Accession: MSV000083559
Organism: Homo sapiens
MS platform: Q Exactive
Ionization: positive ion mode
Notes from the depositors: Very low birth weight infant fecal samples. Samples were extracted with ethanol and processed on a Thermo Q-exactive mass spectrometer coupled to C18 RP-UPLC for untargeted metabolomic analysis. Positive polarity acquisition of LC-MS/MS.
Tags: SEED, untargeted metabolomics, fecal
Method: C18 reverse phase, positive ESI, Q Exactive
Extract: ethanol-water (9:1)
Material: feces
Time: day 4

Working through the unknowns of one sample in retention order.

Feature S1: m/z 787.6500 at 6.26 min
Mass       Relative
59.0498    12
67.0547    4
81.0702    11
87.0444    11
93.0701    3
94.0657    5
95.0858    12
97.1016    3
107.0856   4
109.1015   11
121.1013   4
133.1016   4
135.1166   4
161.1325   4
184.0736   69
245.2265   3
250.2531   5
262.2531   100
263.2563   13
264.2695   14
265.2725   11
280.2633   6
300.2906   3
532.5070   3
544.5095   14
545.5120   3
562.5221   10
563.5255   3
Small ions: 109.1015 C8H13+, 95.0858 C7H11+, 87.0444 C4H7O2+, 81.0702 C6H9+, 59.0498 C3H7O+.

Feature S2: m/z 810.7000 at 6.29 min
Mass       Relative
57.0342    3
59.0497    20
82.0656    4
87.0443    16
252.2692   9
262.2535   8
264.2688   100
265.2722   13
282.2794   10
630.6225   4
Small ions: 87.0443 C4H7O2+, 59.0497 C3H7O+.

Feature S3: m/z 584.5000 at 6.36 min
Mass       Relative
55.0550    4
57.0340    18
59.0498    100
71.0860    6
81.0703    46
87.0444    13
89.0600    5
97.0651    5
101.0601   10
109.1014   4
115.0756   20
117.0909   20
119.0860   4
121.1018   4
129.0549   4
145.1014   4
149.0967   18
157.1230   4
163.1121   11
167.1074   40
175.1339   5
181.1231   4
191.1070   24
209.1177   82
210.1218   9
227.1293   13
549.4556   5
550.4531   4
Formula candidates: C38H66NO3+ (score 0.31, explains 96%). Small ions: 149.0967 C10H13O+, 87.0444 C4H7O2+, 81.0703 C6H9+, 71.0860 C5H11+, 59.0498 C3H7O+, 57.0340 C3H5O+.
